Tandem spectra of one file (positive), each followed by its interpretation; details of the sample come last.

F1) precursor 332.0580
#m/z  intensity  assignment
203.040  0.021
299.024  0.025
314.048  1.000  C16H12NO4S+
315.051  0.107
332.058  0.390  precursor
Interpretation: Tentative composition C16H14NO5S+. Confidence 0.51. Elutes at 4.6 min.
Structure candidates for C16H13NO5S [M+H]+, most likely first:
Altenusinoide B, COc1cc(O)c(C(=O)O)c(-c2cc(O)c3ncsc3c2C)c1, p=0.17
Altenusinoide A, COc1cc(O)c(C(=O)O)c(-c2c(C)cc(O)c3ncsc23)c1, p=0.10
none of these, p=0.73

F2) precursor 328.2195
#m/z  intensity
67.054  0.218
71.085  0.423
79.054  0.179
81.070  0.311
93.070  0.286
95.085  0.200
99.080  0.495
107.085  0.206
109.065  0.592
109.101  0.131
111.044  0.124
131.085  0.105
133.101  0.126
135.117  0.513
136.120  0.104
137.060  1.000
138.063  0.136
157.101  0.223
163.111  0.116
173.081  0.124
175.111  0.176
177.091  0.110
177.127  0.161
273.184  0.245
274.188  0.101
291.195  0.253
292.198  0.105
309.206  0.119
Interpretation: Likely formula C18H30O5 ([M+H]+, ion C18H31O5+). The selected precursor is its M+1 isotope peak. Confidence 0.85. Elutes at 4.6 min.

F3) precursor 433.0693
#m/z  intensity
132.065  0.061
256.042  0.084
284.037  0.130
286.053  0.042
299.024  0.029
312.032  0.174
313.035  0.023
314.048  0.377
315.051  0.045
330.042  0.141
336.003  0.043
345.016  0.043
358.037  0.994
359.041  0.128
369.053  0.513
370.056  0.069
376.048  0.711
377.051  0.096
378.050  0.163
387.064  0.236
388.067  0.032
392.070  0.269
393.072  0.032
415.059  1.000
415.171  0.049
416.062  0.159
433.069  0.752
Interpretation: Probably not a sample metabolite as such: iron adduct ion, FeC18H21N2O7+. Confidence 0.57. Elutes at 4.6 min.

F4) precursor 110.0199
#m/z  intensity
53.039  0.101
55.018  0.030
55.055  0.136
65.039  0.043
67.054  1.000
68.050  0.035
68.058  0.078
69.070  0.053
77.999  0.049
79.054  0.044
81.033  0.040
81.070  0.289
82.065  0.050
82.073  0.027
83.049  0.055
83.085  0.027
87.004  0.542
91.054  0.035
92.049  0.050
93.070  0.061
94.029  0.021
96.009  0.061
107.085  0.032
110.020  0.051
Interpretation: Unknown. Elutes at 4.6 min.

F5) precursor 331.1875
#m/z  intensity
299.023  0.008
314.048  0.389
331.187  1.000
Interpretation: Tentative composition C18H28NaO4+. This scan alone may not settle the call. Elutes at 4.7 min.

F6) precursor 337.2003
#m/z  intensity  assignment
67.054  0.055  C5H7+
79.054  0.057  C6H7+
81.033  0.058  C5H5O+
81.070  0.158  C6H9+
91.054  0.057  C7H7+
93.070  0.073  C7H9+
95.049  0.095  C6H7O+
107.049  0.075  C7H7O+
107.085  0.117  C8H11+
109.065  0.634  C7H9O+
117.070  0.086  C9H9+
121.101  0.080
131.085  0.168  C10H11+
133.065  0.146  C9H9O+
135.080  0.102  C9H11O+
137.060  1.000  C8H9O2+
147.080  0.065  C10H11O+
149.096  0.292  C10H13O+
159.080  0.146  C11H11O+
177.091  0.299  C11H13O2+
195.101  0.143  C11H15O3+
212.972  0.074
226.951  0.111
240.966  0.337
269.153  0.140  C18H21O2+
287.164  0.099  C18H23O3+
305.174  0.067  C18H25O4+
337.200  0.533  precursor
Interpretation: Likely formula C19H28O5 ([M+H]+, ion C19H29O5+). Confidence 0.75. Elutes at 4.7 min.

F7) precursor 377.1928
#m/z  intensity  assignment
359.040  0.008
359.182  0.168  C19H28NaO5+
360.185  0.022
377.192  1.000  precursor
Interpretation: Tentative composition C19H30NaO6+. Confidence 0.82. Elutes at 4.7 min.

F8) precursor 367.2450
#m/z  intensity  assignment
59.061  0.015
67.054  0.014  C5H7+
69.070  0.013  C5H9+
71.085  0.019  C5H11+
81.070  0.027  C6H9+
93.070  0.015  C7H9+
95.085  0.019  C7H11+
99.080  0.018  C6H11O+
105.070  0.013  C8H9+
107.085  0.019  C8H11+
109.101  0.014  C8H13+
119.085  0.015  C9H11+
121.101  0.017
133.101  0.025  C10H13+
137.059  0.013  C8H9O2+
141.091  0.013  C8H13O2+
149.096  0.018  C10H13O+
156.102  0.019
159.117  0.014  C12H15+
168.101  0.015
177.127  0.012  C12H17O+
198.113  0.016
275.200  0.030  C18H27O2+
323.189  0.018
324.199  0.049
325.202  0.012
348.222  0.017
367.245  1.000  precursor
Interpretation: Likely formula C19H36O5 ([M+Na]+, ion C19H36NaO5+). Likely class: Fatty Acyls. This ion alone may not settle the call. Confidence 0.88. Elutes at 4.7 min.

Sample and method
Source: Alternaria
MS platform: Q Exactive
Preparation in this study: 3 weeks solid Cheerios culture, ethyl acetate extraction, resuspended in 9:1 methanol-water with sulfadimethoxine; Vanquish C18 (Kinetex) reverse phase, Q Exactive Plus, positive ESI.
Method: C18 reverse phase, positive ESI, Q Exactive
Time: 3 weeks
Extract: ethyl acetate
Material: fungal culture extract
Title: Chemical and Genetic Fungal Diversity
